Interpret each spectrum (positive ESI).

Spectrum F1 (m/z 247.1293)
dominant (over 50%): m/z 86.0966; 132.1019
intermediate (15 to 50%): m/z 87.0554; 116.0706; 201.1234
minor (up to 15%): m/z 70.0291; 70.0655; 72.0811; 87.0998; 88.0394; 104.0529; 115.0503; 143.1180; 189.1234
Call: C10H19N2O5+; most likely C10H18N2O5 as [M+H]+. No structure assigned. Estimated probability 0.95. RT = 0.8 min.
Candidates for C10H18N2O5 [M+H]+, with the chance of each: Asp-Ile, CCC(C)C(NC(=O)C(N)CC(=O)O)C(=O)O (0.30) | aspartylleucine, CC(C)CC(NC(=O)C(N)CC(=O)O)C(=O)O (0.18) | none of these (0.52)
Fragment ions: 70.0291 C3H4NO+ | 70.0655 C4H8N+ | 72.0811 C4H10N+ | 86.0966 C5H12N+ | 87.0554 C3H7N2O+ | 88.0394 C3H6NO2+ | 115.0503 C4H7N2O2+ | 116.0706 C5H10NO2+ | 132.1019 C6H14NO2+ | 143.1180 C7H15N2O+ | 189.1234 C8H17N2O3+ | 201.1234 C9H17N2O3+

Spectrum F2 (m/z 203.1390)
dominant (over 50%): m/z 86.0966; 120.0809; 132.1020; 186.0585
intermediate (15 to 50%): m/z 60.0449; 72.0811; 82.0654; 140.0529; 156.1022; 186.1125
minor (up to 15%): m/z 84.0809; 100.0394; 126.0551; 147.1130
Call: C9H19N2O3+; most likely C9H18N2O3 as [M+H]+. No structure assigned. Class: Carboxylic acids and derivatives. Estimated probability 0.71. RT = 0.8 min.
Candidates for C9H18N2O3 [M+H]+, with the chance of each: 2-(3-aminopropanoylamino)-3-methylpentanoic acid, CCC(C)C(NC(=O)CCN)C(=O)O (0.10) | none of these (0.90)
Fragment ions: 60.0449 C2H6NO+ | 72.0811 C4H10N+ | 82.0654 C5H8N+ | 84.0809 C5H10N+ | 86.0966 C5H12N+ | 100.0394 C4H6NO2+ | 120.0809 C8H10N+ | 126.0551 C6H8NO2+ | 132.1020 C6H14NO2+ | 147.1130 C6H15N2O2+ | 156.1022 C8H14NO2+ | 186.1125 C9H16NO3+

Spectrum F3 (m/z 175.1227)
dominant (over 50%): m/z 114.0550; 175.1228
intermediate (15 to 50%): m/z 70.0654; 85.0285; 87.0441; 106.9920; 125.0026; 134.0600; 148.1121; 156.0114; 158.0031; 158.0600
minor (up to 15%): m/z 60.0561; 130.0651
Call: Tentative composition C11H15N2+. RT = 0.8 min

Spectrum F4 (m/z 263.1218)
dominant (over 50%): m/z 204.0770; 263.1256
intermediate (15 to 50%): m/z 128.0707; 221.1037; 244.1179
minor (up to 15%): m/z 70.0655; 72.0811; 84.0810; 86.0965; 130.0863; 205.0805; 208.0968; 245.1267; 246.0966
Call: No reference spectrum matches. Formula: undetermined. Neutral losses: NH3 to 246.0966. Small ions: 86.0965 C5H12N+, 84.0810 C5H10N+, 72.0811 C4H10N+, 70.0655 C4H8N+. RT = 0.8 min

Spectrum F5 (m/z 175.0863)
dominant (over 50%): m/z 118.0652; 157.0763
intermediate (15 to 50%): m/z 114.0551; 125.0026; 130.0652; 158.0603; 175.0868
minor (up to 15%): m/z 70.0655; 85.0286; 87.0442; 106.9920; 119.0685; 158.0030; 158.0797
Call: [M+H]+ of C10H10N2O; best candidate, uncertain: 2-amino-1-(1H-indol-3-yl)ethanone, NCC(=O)c1c[nH]c2ccccc12. Estimated probability 0.61. RT = 0.9 min.
Candidates for C10H10N2O [M+H]+, with the chance of each: 2-amino-1-(1H-indol-3-yl)ethanone, NCC(=O)c1c[nH]c2ccccc12 (0.61) | none of these (0.39)
Fragment ions: 70.0655 C4H8N+ | 118.0652 C8H8N+ | 130.0652 C9H8N+ | 157.0763 C10H9N2+ | 158.0603 C10H8NO+ | 175.0868 C10H11N2O+ precursor

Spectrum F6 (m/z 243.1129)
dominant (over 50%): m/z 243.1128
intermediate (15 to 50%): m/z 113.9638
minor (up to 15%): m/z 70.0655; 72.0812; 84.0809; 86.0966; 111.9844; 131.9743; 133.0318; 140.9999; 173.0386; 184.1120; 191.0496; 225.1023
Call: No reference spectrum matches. Formula: undetermined. Neutral losses: H2O to 225.1023. Small ions: 86.0966 C5H12N+, 84.0809 C5H10N+, 72.0812 C4H10N+, 70.0655 C4H8N+. Commonly read as 86.0966 (leucine or isoleucine immonium), 84.0809 (lysine or pipecolate immonium), 70.0655 (proline immonium), though other structures fit. RT = 1.0 min

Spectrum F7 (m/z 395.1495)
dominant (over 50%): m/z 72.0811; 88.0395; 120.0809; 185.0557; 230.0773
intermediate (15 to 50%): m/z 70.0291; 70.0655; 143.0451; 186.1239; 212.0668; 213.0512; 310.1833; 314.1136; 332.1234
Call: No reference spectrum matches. Formula: undetermined. Small ions: 143.0451 C5H7N2O3+, 120.0809 C8H10N+, 88.0395 C3H6NO2+, 72.0811 C4H10N+, 70.0655 C4H8N+, 70.0291 C3H4NO+. Commonly read as 120.0809 (phenylalanine immonium), 70.0655 (proline immonium), though other structures fit. RT = 1.1 min

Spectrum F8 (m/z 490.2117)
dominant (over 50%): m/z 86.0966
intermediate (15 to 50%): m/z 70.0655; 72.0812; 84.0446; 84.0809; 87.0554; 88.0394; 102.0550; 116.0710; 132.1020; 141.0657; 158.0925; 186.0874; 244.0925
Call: Tentative composition C19H32N5O10+. Estimated probability 0.68. RT = 1.1 min.
Fragment ions: 70.0655 C4H8N+ | 72.0812 C4H10N+ | 84.0446 C4H6NO+ | 84.0809 C5H10N+ | 86.0966 C5H12N+ | 87.0554 C3H7N2O+ | 88.0394 C3H6NO2+ | 102.0550 C4H8NO2+ | 116.0710 C5H10NO2+ | 132.1020 C6H14NO2+ | 141.0657 C6H9N2O2+ | 158.0925 C6H12N3O2+ | 186.0874 C7H12N3O3+ | 244.0925 C9H14N3O5+

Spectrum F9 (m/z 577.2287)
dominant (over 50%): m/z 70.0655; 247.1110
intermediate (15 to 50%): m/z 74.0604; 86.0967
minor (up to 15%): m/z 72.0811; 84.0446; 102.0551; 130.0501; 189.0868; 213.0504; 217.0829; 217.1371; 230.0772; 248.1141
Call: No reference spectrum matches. Formula: undetermined. Small ions: 130.0501 C5H8NO3+, 102.0551 C4H8NO2+, 86.0967 C5H12N+, 84.0446 C4H6NO+, 74.0604 C3H8NO+, 72.0811 C4H10N+, 70.0655 C4H8N+. Commonly read as 86.0967 (leucine or isoleucine immonium), 70.0655 (proline immonium), though other structures fit. RT = 1.2 min

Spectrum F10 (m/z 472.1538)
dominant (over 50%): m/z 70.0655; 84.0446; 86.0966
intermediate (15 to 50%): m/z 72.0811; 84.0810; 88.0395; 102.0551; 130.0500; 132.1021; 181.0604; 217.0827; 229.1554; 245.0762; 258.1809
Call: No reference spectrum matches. Tentative formulas, best first: C23H26N3O6S+ (100% of fragment height). Small ions: 132.1021 C6H14NO2+, 130.0500 C5H8NO3+, 102.0551 C4H8NO2+, 88.0395 C3H6NO2+, 86.0966 C5H12N+, 84.0810 C5H10N+, 84.0446 C4H6NO+, 72.0811 C4H10N+, 70.0655 C4H8N+. Commonly read as 86.0966 (leucine or isoleucine immonium), 84.0810 (lysine or pipecolate immonium), 84.0446 (glutamate or glutamine fragment), though other structures fit. RT = 1.2 min

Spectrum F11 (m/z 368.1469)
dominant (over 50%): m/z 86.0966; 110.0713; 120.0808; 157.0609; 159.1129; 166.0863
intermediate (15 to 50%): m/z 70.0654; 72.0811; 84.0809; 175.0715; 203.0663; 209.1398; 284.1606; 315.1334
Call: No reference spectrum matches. Formula: undetermined. Small ions: 157.0609 C6H9N2O3+, 120.0808 C8H10N+, 86.0966 C5H12N+, 84.0809 C5H10N+, 72.0811 C4H10N+, 70.0654 C4H8N+. Commonly read as 120.0808 (phenylalanine immonium), 86.0966 (leucine or isoleucine immonium), 84.0809 (lysine or pipecolate immonium), though other structures fit. RT = 1.2 min

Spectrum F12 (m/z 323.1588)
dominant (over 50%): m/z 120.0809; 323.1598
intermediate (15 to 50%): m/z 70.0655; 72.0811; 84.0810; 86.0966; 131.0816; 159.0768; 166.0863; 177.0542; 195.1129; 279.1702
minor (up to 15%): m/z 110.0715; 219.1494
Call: Tentative composition C16H23N2O5+. Estimated probability 0.55. RT = 1.4 min.
Fragment ions: 70.0655 C4H8N+ | 72.0811 C4H10N+ | 84.0810 C5H10N+ | 86.0966 C5H12N+ | 120.0809 C8H10N+ | 131.0816 C5H11N2O2+ | 159.0768 C6H11N2O3+ | 166.0863 C9H12NO2+ | 177.0542 C10H9O3+ | 195.1129 C10H15N2O2+ | 219.1494 C13H19N2O+ | 279.1702 C15H23N2O3+ | 323.1598 C16H23N2O5+ precursor

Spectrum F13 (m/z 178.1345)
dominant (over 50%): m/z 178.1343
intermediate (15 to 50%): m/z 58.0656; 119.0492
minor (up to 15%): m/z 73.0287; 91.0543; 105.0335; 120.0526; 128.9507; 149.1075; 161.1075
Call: Tentative composition C10H16N3+. This spectrum alone may not be enough to confirm it. RT = 1.4 min

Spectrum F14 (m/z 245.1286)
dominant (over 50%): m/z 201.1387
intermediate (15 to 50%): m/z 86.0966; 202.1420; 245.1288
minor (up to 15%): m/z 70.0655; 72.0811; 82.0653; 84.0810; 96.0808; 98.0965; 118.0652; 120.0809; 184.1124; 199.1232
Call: C14H17N2O2+; most likely C14H16N2O2 as [M+H]+. No structure assigned. Estimated probability 0.84. RT = 1.4 min.
Fragment ions: 70.0655 C4H8N+ | 72.0811 C4H10N+ | 82.0653 C5H8N+ | 84.0810 C5H10N+ | 86.0966 C5H12N+ | 96.0808 C6H10N+ | 98.0965 C6H12N+ | 118.0652 C8H8N+ | 120.0809 C8H10N+ | 184.1124 C13H14N+ | 199.1232 C13H15N2+ | 201.1387 C13H17N2+ | 245.1288 C14H17N2O2+ precursor

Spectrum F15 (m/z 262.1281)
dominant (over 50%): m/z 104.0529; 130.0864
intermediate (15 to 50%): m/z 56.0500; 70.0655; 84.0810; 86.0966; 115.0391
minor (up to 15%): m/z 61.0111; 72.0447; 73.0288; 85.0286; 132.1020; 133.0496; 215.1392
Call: Tentative composition C11H20NO6+. This spectrum alone may not be enough to confirm it. Estimated probability 0.55. RT = 1.4 min.
Fragment ions: 56.0500 C3H6N+ | 70.0655 C4H8N+ | 72.0447 C3H6NO+ | 73.0288 C3H5O2+ | 84.0810 C5H10N+ | 85.0286 C4H5O2+ | 86.0966 C5H12N+ | 115.0391 C5H7O3+ | 130.0864 C6H12NO2+ | 132.1020 C6H14NO2+ | 133.0496 C5H9O4+

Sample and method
Source: Mus musculus
MS platform: QExactive
Time: 1 week
Strain: DBA/2J
Material: feces
Data set: Mouse Paroxetine administration
Keywords: fecal metabolome, paroxetine, mouse
MassIVE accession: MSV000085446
